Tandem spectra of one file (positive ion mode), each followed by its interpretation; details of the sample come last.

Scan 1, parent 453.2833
453.2821 100 precursor
253.1412 21 C12H22NaO4+
223.1304 21 C11H20NaO3+
105.0702 8 C8H9+
109.1016 4 C8H13+
81.0705 3 C6H9+
133.1015 3 C10H13+
107.0863 2 C8H11+
299.2790 2
95.0863 2 C7H11+
95.0499 2 C6H7O+
198.1290 2
93.0705 2 C7H9+
209.1161 1 C10H18NaO3+
91.0551 1 C7H7+
151.1123 1 C10H15O+
219.0651 1
79.0549 1 C6H7+
127.1121 1 C8H15O+
367.1664 1
123.1171 1 C9H15+
83.0862 1 C6H11+
97.0658 1
121.0656 1
130.0660 1
145.1016 1
298.2743 1
109.0654 1
182.0813 1
119.0860 1
135.1172 1
121.1021 1
111.0063 1
149.1341 1
83.0500 1
191.0694 1
Assignment: Likely formula C23H42O7 ([M+Na]+, ion C23H42NaO7+). tR 13.1 min.

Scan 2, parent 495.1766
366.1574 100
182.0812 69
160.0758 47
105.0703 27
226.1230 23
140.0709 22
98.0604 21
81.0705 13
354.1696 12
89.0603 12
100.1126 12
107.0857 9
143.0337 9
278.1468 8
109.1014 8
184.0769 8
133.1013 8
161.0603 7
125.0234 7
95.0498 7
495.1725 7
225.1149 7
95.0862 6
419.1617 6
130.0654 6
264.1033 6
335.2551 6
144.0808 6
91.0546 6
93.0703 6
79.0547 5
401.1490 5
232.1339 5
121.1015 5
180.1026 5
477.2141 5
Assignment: Low-mass fragments fit 160.0758 C10H10NO+, 144.0808 C10H10N+, 140.0709 C7H10NO2+, 133.1013 C10H13+, 130.0654 C9H8N+, 125.0234 C6H5O3+, 109.1014 C8H13+, 107.0857 C8H11+, 105.0703 C8H9+, 100.1126 C6H14N+, 98.0604 C5H8NO+, 95.0862 C7H11+, 95.0498 C6H7O+, 93.0703 C7H9+, 91.0546 C7H7+, 89.0603 C4H9O2+, 81.0705 C6H9+, 79.0547 C6H7+. tR 13.1 min.

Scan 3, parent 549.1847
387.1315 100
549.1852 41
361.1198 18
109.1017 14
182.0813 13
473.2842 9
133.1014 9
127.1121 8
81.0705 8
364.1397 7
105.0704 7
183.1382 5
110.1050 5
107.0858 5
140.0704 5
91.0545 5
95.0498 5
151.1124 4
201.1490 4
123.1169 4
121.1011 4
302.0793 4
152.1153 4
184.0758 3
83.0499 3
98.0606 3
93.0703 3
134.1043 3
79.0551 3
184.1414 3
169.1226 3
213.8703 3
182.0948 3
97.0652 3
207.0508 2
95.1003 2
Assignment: Candidate ion formulas, none certain: C27H30N2NaO9+ (87% of fragment height). Low-mass fragments fit 133.1014 C10H13+, 127.1121 C8H15O+, 109.1017 C8H13+, 105.0704 C8H9+, 81.0705 C6H9+. tR 13.1 min.

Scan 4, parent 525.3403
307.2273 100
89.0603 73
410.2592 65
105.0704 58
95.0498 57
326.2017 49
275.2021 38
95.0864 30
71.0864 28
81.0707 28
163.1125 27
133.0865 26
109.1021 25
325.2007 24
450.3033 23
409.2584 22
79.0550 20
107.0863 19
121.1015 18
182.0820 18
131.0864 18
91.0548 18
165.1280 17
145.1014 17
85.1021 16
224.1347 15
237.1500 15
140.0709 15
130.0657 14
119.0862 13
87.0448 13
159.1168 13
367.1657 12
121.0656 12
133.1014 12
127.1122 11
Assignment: Low-mass fragments fit 165.1280 C11H17O+, 163.1125 C11H15O+, 159.1168 C12H15+, 145.1014 C11H13+, 140.0709 C7H10NO2+, 133.1014 C10H13+, 133.0865 C6H13O3+, 130.0657 C9H8N+, 127.1122 C8H15O+, 121.1015 C9H13+, 121.0656 C8H9O+, 119.0862 C9H11+, 107.0863 C8H11+, 105.0704 C8H9+, 95.0498 C6H7O+, 91.0548 C7H7+, 89.0603 C4H9O2+. tR 13.1 min.

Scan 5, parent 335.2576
81.0705 100 C6H9+
95.0860 93 C7H11+
109.1015 55 C8H13+
123.1171 33 C9H15+
335.2579 31 precursor
105.0704 18 C8H9+
93.0704 18 C7H9+
79.0549 15 C6H7+
107.0860 14 C8H11+
121.1015 12 C9H13+
137.1327 11 C10H17+ (C11H18O3 lost)
98.9846 11
155.1066 11 C9H15O2+ (C12H20O lost)
135.1170 9 C10H15+
119.0858 9 C9H11+
91.0546 7 C7H7+
133.1014 7 C10H13+
145.1012 6 C11H13+ (C10H22O3 lost)
149.1326 6 C11H17+ (C10H18O3 lost)
83.0860 6 C6H11+
131.0856 5 C10H11+
161.1327 5 C12H17+ (C9H18O3 lost)
97.1016 5 C7H13+
95.0496 5 C6H7O+
147.1170 5 C11H15+ (C10H20O3 lost)
317.2484 5 C21H33O2+ (H2O lost)
177.1633 4 C13H21+ (C8H14O3 lost)
97.0653 4 C6H9O+
163.1487 4 C12H19+ (C9H16O3 lost)
151.1480 4
159.1165 4
127.0393 4
173.1329 4
159.0806 4
243.2099 4
125.0965 3
Assignment: Tentatively the lipid MG 18:3 (C21H36O4, [M+H-H2O]+). tR 13.2 min.

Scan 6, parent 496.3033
355.2841 100
293.2112 95
104.1075 47 C5H14NO+
95.0497 45 C6H7O+
184.0733 37 C5H15NO4P+
95.0862 31 C7H11+
81.0705 25 C6H9+
367.1622 24
105.0702 20 C8H9+
223.1332 20 C13H19O3+
86.0971 19 C5H12N+
83.0860 17 C6H11+
163.1119 17 C11H15O+
89.0603 16 C4H9O2+
109.1018 14 C8H13+
182.0816 14 C9H12NO3+
100.1127 13 C6H14N+
160.0760 13 C10H10NO+
275.2008 13
144.0810 12 C10H10N+
97.1017 12 C7H13+
91.0548 11 C7H7+
71.0862 10 C5H11+
93.0705 10 C7H9+
107.0860 9 C8H11+
145.1015 8 C11H13+
140.0706 8 C7H10NO2+
124.9999 7 C2H6O4P+
355.3258 7
183.0849 7
161.0795 7
119.0857 6 C9H11+
131.0860 6 C10H11+
130.0657 6 C9H8N+
72.0814 6 C4H10N+
98.0605 6 C5H8NO+
Assignment: Tentative composition C23H47NO8P+. Likely class: Glycerophospholipids. tR 13.2 min.

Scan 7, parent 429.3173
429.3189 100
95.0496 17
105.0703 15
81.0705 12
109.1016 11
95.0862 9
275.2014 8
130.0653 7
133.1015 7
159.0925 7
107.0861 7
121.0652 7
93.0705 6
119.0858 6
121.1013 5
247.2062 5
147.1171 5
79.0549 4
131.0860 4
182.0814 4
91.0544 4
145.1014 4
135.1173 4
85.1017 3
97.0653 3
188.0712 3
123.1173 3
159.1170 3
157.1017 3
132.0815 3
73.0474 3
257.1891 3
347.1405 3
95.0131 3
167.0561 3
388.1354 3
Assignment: Reads as siloxane background ion. A better scan would help confirm this. tR 13.2 min.

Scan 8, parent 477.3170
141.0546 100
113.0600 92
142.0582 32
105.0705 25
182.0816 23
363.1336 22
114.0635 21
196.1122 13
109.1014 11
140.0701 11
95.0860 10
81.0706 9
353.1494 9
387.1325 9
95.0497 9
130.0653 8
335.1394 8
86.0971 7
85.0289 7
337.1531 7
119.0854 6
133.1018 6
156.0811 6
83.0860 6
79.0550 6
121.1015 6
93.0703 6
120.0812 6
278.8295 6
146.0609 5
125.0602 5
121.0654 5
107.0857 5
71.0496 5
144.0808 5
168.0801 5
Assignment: Low-mass fragments fit 156.0811 C11H10N+, 141.0546 C7H9O3+, 133.1018 C10H13+, 130.0653 C9H8N+, 125.0602 C7H9O2+, 121.1015 C9H13+, 120.0812 C8H10N+, 119.0854 C9H11+, 113.0600 C6H9O2+, 109.1014 C8H13+, 105.0705 C8H9+, 95.0860 C7H11+, 95.0497 C6H7O+, 93.0703 C7H9+, 86.0971 C5H12N+, 85.0289 C4H5O2+, 83.0860 C6H11+. tR 13.2 min.

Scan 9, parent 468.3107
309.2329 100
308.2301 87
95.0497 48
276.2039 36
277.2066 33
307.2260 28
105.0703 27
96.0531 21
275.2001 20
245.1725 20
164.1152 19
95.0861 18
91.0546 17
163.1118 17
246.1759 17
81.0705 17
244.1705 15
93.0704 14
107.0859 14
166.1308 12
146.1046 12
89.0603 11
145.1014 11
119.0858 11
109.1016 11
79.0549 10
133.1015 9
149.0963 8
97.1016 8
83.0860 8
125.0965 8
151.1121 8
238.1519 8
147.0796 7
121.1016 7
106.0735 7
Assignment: Low-mass fragments fit 163.1118 C11H15O+, 151.1121 C10H15O+, 149.0963 C10H13O+, 145.1014 C11H13+, 133.1015 C10H13+, 125.0965 C8H13O+, 121.1016 C9H13+, 119.0858 C9H11+, 109.1016 C8H13+, 107.0859 C8H11+, 105.0703 C8H9+, 97.1016 C7H13+, 95.0861 C7H11+, 95.0497 C6H7O+, 93.0704 C7H9+, 91.0546 C7H7+, 89.0603 C4H9O2+, 83.0860 C6H11+, 81.0705 C6H9+, 79.0549 C6H7+. tR 13.2 min.

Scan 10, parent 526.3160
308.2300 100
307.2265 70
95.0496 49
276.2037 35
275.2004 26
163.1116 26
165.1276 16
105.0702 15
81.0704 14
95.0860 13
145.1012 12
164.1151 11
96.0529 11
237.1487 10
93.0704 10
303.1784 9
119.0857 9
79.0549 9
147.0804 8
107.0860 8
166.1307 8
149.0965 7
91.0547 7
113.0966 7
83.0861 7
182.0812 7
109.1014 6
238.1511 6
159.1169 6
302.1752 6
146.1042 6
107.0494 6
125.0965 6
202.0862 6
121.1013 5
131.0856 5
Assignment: Low-mass fragments fit 165.1276 C11H17O+, 159.1169 C12H15+, 149.0965 C10H13O+, 147.0804 C10H11O+, 145.1012 C11H13+, 131.0856 C10H11+, 125.0965 C8H13O+, 121.1013 C9H13+, 119.0857 C9H11+, 113.0966 C7H13O+, 109.1014 C8H13+, 107.0860 C8H11+, 107.0494 C7H7O+, 105.0702 C8H9+, 95.0860 C7H11+, 95.0496 C6H7O+, 93.0704 C7H9+, 91.0547 C7H7+, 83.0861 C6H11+, 81.0704 C6H9+, 79.0549 C6H7+. tR 13.2 min.

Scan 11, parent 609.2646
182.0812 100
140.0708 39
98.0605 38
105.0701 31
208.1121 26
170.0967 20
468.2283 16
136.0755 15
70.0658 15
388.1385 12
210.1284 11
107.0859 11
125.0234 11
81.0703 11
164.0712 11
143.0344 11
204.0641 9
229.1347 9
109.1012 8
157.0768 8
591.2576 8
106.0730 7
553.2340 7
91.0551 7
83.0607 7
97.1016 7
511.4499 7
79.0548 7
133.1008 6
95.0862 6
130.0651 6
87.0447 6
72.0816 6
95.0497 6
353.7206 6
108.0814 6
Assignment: Low-mass fragments fit 170.0967 C12H12N+, 157.0768 C10H9N2+, 143.0344 C6H7O4+, 140.0708 C7H10NO2+, 130.0651 C9H8N+, 125.0234 C6H5O3+, 109.1012 C8H13+, 108.0814 C7H10N+, 107.0859 C8H11+, 105.0701 C8H9+, 98.0605 C5H8NO+, 97.1016 C7H13+, 95.0862 C7H11+, 95.0497 C6H7O+, 87.0447 C4H7O2+, 83.0607 C4H7N2+, 81.0703 C6H9+, 79.0548 C6H7+, 70.0658 C4H8N+. tR 13.2 min.

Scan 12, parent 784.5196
107.0859 100 C8H11+
125.0963 87 C8H13O+
149.0961 58 C10H13O+
123.0806 46 C8H11O+
153.0910 37 C9H13O2+
81.0705 25 C6H9+
95.0860 21 C7H11+
93.0704 21 C7H9+
109.0651 21 C7H9O+
109.1015 21 C8H13+
135.0804 20 C9H11O+
79.0548 17 C6H7+
105.0703 16 C8H9+
121.1014 15 C9H13+
119.0858 15 C9H11+
133.1012 15 C10H13+
91.0547 13 C7H7+
131.0856 11 C10H11+
97.0652 11 C6H9O+
137.0961 10 C9H13O+
159.1167 10 C12H15+
171.1015 10 C9H15O3+
163.1118 9 C11H15O+
111.0807 9 C7H11O+
83.0861 9 C6H11+
247.1687 8
161.1324 8 C12H17+
95.0496 8 C6H7O+
135.1168 7 C10H15+
99.0809 7 C6H11O+
83.0497 7 C5H7O+
85.0653 7 C5H9O+
145.1011 6 C11H13+
177.1273 6 C12H17O+
141.0910 6 C8H13O2+
167.1068 6 C10H15O2+
Assignment: Tentatively COC1CC(CC2CCC(C)C(C(C)C(=O)O)O2)OC2(OC(C)(C3CCC(C)(C4OC(C5OC(O)(COC(C)=O)C(C)CC5C)CC4C)O3)CC2C)C1C or a related isomer (C42H70O12, [M+NH4]+). tR 13.2 min.
Structure candidates for C42H70O12 [M+NH4]+, most likely first: COC1CC(CC2CCC(C)C(C(C)C(=O)O)O2)OC2(OC(C)(C3CCC(C)(C4OC(C5OC(O)(COC(C)=O)C(C)CC5C)CC4C)O3)CC2C)C1C: 0.39 | other: 0.61

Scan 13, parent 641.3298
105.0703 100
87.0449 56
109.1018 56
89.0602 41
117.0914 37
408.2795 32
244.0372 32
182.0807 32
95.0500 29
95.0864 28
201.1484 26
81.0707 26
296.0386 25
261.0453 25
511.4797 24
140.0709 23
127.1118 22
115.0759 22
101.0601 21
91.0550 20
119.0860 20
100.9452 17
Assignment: Low-mass fragments fit 140.0709 C7H10NO2+, 127.1118 C8H15O+, 119.0860 C9H11+, 117.0914 C6H13O2+, 115.0759 C6H11O2+, 109.1018 C8H13+, 105.0703 C8H9+, 101.0601 C5H9O2+, 89.0602 C4H9O2+. tR 13.3 min.

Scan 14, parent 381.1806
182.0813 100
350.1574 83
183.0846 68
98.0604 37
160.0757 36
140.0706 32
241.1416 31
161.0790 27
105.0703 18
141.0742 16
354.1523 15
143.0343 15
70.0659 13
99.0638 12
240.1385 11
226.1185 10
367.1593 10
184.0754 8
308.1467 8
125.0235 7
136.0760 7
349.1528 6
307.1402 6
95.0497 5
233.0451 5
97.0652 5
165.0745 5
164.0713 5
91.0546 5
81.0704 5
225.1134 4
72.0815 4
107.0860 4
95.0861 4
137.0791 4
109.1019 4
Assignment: Tentative composition C22H25N2O4+. tR 13.3 min.

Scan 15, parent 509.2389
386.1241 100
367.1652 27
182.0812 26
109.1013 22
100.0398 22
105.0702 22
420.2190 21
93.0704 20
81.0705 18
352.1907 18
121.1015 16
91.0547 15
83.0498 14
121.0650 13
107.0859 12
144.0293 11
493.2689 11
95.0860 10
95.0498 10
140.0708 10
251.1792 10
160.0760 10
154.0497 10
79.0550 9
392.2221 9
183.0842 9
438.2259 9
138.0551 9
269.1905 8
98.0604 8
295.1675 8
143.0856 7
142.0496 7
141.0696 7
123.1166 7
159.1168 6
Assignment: Low-mass fragments fit 159.1168 C12H15+, 144.0293 C5H6NO4+, 143.0856 C11H11+, 140.0708 C7H10NO2+, 138.0551 C7H8NO2+, 121.1015 C9H13+, 121.0650 C8H9O+, 109.1013 C8H13+, 107.0859 C8H11+, 105.0702 C8H9+, 100.0398 C4H6NO2+, 98.0604 C5H8NO+, 95.0860 C7H11+, 95.0498 C6H7O+, 93.0704 C7H9+, 91.0547 C7H7+, 83.0498 C5H7O+, 81.0705 C6H9+. tR 13.3 min.

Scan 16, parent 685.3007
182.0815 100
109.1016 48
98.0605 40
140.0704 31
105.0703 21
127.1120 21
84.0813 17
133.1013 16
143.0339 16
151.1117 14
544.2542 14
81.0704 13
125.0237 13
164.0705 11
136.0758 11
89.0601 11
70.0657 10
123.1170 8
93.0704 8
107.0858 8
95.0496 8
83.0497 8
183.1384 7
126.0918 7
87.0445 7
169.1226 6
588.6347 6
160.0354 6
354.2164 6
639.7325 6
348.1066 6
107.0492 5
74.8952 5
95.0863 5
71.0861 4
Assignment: Low-mass fragments fit 169.1226 C10H17O2+, 151.1117 C10H15O+, 136.0758 C8H10NO+, 133.1013 C10H13+, 127.1120 C8H15O+, 126.0918 C7H12NO+, 125.0237 C6H5O3+, 123.1170 C9H15+, 109.1016 C8H13+, 107.0858 C8H11+, 107.0492 C7H7O+, 105.0703 C8H9+, 98.0605 C5H8NO+, 95.0496 C6H7O+, 93.0704 C7H9+, 89.0601 C4H9O2+, 87.0445 C4H7O2+, 84.0813 C5H10N+, 83.0497 C5H7O+, 81.0704 C6H9+, 70.0657 C4H8N+. tR 13.3 min.

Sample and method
Source given for the study: Streptomyces
MS platform: Q Exactive
Genotype: wild type
Extract: methanol
Title: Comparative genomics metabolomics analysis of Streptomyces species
